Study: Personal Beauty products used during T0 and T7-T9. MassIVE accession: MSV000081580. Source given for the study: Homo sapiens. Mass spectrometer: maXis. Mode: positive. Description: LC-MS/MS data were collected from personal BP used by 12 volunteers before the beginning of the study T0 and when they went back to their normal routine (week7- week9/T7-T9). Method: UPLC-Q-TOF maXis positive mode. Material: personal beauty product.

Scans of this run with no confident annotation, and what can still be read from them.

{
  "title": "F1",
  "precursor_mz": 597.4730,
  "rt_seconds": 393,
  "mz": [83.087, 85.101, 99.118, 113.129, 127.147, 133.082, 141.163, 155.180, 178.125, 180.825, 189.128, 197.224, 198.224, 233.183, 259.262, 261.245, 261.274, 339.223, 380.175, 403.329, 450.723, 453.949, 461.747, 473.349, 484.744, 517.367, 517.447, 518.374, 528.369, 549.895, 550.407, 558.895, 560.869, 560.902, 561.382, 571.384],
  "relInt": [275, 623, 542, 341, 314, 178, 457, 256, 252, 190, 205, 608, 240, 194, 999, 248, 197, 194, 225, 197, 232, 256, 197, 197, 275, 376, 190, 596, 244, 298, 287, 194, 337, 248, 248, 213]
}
Tentative composition C35H65O7+. Some main peaks are unassigned, so the spectrum may be mixed.

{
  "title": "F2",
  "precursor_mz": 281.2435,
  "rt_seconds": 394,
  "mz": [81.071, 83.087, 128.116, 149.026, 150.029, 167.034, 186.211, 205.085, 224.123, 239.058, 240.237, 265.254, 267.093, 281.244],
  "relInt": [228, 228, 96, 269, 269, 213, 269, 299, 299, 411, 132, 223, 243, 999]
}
Fragments with one fitting formula: 81.071 C6H9+.

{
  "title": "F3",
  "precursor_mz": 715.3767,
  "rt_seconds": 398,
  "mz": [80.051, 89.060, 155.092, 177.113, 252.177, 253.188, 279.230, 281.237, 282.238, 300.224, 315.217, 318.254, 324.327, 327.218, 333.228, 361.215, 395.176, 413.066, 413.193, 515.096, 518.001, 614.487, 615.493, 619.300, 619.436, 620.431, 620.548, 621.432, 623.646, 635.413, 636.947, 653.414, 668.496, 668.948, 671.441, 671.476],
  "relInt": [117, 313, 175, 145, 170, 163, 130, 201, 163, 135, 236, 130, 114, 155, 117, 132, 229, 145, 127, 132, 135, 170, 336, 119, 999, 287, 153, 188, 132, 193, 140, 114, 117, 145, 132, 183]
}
Fragments with one fitting formula: 89.060 C4H9O2+, 80.051 C5H6N+.

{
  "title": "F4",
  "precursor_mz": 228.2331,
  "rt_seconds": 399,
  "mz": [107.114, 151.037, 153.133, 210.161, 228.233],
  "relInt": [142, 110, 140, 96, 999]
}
Tentative composition C14H30NO+. A better scan would help confirm this.

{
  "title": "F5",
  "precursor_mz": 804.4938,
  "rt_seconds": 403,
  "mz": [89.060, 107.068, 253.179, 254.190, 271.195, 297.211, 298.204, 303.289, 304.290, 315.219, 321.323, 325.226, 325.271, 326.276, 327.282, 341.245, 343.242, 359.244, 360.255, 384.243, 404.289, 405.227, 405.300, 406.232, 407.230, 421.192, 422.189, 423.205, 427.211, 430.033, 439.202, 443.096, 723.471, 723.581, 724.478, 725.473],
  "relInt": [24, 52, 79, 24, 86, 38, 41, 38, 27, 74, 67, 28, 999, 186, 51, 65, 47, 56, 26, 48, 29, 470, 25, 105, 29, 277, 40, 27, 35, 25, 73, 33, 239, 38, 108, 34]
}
Tentative composition C36H79NNaO12S2+. This ion alone may not settle the call.
Peaks:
384.243: C17H38NO6S+

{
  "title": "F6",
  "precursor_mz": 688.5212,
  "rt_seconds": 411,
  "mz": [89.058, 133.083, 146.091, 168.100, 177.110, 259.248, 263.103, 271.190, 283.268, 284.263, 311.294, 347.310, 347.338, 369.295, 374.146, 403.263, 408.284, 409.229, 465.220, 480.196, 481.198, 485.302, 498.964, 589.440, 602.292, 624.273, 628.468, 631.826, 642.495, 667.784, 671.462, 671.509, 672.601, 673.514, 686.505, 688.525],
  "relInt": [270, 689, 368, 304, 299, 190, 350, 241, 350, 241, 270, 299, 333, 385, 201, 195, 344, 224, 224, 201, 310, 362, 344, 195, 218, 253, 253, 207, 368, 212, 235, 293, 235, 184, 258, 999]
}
Tentative composition C34H74NO12+. This ion alone may not settle the call. Some main peaks are unassigned, so the spectrum may be mixed.

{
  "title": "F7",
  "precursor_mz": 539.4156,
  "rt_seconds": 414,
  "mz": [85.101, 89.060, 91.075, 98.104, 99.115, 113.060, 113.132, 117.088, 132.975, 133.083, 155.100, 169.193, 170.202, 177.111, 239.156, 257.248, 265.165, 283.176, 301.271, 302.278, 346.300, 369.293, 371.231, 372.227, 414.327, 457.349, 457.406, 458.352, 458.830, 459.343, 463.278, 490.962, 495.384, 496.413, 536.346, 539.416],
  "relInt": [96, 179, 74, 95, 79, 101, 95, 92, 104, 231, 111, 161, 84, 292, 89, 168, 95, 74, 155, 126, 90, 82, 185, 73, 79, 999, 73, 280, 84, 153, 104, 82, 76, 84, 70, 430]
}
Tentative composition C28H59O9+.
Candidates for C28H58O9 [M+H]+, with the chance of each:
Octaethylene glycol monododecyl ether, CCCCCCCCCCCCOCCOCCOCCOCCOCCOCCOCCOCCO, p=46%
CCCCCCCCCCCCC(O)COCCOCCOCCOCCOCCOCCOCCO, p=10%
CCCCCCOCCOCCOCCOCCOCCOCCOCCOCCOCCCCCC, p=6%
none of these, p=38%
Peaks:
85.101: C6H13+
89.060: C4H9O2+
91.075: C4H11O2+
113.060: C6H9O2+
113.132: C8H17+
177.111: C8H17O4+
257.248: C16H33O2+
265.165: C12H25O6+
283.176: C12H27O7+
301.271: C18H37O3+
457.349: C26H49O6+ loss of C2H10O3
539.416: C28H59O9+ precursor

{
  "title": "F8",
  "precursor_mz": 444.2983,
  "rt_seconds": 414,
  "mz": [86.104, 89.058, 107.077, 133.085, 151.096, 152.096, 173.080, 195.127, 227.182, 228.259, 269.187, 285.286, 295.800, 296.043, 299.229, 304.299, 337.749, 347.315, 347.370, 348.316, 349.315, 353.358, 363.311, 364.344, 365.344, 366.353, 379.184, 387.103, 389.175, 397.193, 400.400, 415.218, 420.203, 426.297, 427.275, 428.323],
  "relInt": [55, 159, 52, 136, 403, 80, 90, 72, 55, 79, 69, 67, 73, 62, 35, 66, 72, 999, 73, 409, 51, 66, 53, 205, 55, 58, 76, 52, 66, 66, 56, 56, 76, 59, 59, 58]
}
Tentative composition C20H46NO7S+. This ion alone may not settle the call.
Peaks:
133.085: C6H13O3+
151.096: C6H15O4+
173.080: C8H13O4+
227.182: C14H27S+
347.315: C20H43O4+ loss of H3NO3S
363.311: C20H43O5+ loss of H3NO2S
427.275: C20H43O7S+ loss of NH3

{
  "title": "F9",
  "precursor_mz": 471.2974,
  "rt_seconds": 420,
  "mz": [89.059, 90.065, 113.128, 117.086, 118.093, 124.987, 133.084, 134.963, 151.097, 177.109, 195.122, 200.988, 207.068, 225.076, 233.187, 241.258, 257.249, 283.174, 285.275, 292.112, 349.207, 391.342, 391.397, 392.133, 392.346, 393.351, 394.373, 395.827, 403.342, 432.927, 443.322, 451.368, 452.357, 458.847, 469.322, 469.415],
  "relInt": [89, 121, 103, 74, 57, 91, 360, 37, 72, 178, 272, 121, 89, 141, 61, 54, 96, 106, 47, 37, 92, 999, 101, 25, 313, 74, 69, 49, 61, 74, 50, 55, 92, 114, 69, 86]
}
[M+H]+ of C22H46O8S; a weak lead is CCCCCCCCCCCCCCOCCOCCOCCOCCOS(=O)(=O)O or something close to it. Likely class: Organic sulfuric acids and derivatives. A better scan would help confirm this.
Candidates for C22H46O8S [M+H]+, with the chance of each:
CCCCCCCCCCCCCCOCCOCCOCCOCCOS(=O)(=O)O, p=66%
none of these, p=34%
Peaks:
89.059: C4H9O2+
133.084: C6H13O3+
151.097: C6H15O4+
195.122: C8H19O5+
207.068: C8H15O4S+
257.249: C16H33O2+
283.174: C12H27O7+
391.342: C22H47O5+ loss of SO3

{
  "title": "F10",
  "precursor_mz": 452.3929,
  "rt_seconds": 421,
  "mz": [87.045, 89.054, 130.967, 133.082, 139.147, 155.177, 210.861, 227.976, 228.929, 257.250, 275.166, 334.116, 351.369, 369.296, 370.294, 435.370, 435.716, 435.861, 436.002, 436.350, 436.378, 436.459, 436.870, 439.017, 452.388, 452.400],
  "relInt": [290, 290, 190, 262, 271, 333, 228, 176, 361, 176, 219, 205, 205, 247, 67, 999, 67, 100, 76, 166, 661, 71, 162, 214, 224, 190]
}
Tentative composition C24H54NO6+. This ion alone may not settle the call. Some main peaks are unassigned, so the spectrum may be mixed.

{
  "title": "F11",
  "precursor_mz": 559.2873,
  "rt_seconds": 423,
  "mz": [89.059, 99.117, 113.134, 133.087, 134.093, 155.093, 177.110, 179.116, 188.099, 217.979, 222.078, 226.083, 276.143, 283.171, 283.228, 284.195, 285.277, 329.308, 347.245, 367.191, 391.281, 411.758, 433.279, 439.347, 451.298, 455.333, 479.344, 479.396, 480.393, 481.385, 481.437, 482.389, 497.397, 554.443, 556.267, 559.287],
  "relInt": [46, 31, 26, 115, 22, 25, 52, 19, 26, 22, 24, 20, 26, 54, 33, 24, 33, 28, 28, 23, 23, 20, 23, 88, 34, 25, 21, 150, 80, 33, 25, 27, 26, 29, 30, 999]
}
Fragments with one fitting formula: 99.117 C7H15+, 89.059 C4H9O2+.

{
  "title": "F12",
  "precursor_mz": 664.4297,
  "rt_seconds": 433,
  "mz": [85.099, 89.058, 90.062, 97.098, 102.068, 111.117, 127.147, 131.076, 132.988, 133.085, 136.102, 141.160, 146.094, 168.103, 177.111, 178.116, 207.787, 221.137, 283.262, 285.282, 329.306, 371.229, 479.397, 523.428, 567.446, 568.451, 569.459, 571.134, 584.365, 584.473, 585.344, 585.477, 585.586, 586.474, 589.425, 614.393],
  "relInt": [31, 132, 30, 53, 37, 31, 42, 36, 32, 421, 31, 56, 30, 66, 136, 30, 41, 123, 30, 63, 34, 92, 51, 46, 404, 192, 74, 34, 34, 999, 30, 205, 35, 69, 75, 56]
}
Tentative composition C30H66NO12S+.

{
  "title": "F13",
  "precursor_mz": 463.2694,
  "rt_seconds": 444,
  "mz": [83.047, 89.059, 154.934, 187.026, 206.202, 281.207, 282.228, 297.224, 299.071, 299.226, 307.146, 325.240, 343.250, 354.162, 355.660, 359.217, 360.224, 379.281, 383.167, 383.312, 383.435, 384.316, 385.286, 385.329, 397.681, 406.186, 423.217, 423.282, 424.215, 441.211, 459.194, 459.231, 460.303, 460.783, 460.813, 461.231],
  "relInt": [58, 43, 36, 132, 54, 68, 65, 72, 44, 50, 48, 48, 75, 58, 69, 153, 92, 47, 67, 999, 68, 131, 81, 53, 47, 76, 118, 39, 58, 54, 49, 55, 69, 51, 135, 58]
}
Tentative composition C21H44NaO7S+.
Candidates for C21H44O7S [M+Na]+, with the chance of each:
2-[2-(2-pentadecoxyethoxy)ethoxy]ethyl hydrogen sulfate, CCCCCCCCCCCCCCCOCCOCCOCCOS(=O)(=O)O, p=38%
none of these, p=62%
Peaks:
83.047: C3H8NaO+
89.059: C4H9O2+
187.026: C4H11O6S+
281.207: C15H30NaO3+
343.250: C19H35O5+
383.312: C21H44NaO4+ loss of SO3

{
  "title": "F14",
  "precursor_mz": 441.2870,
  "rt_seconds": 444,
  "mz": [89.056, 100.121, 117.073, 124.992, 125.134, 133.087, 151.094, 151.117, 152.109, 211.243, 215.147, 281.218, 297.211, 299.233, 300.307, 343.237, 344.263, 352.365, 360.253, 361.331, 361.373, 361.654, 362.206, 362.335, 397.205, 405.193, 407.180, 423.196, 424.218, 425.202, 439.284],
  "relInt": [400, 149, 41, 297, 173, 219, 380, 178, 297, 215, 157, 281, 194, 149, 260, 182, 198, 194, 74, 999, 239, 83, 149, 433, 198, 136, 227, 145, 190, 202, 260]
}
[M+H]+ of C21H44O7S; probably 2-[2-(2-pentadecoxyethoxy)ethoxy]ethyl hydrogen sulfate, CCCCCCCCCCCCCCCOCCOCCOCCOS(=O)(=O)O or a near isomer. Some main peaks are unassigned, so the spectrum may be mixed.

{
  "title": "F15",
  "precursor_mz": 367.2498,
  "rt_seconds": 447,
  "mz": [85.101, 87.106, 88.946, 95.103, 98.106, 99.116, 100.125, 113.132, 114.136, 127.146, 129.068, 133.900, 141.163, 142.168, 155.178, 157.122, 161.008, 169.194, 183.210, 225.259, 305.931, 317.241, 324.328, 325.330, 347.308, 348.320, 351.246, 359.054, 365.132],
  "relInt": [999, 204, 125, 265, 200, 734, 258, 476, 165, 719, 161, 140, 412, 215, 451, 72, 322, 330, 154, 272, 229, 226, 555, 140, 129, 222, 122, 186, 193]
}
Fragments with one fitting formula: 169.194 C12H25+, 155.178 C11H23+, 141.163 C10H21+, 113.132 C8H17+, 99.116 C7H15+, 85.101 C6H13+.

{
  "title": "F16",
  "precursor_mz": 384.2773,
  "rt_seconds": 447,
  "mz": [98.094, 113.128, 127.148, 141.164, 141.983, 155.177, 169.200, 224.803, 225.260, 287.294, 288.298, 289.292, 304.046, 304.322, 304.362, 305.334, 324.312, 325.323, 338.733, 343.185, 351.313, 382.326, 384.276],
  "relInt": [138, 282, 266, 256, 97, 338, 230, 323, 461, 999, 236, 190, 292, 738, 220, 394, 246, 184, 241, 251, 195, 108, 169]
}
Losses from the precursor: SO3 to 304.322. Fragments with one fitting formula: 141.164 C10H21+, 127.148 C9H19+.
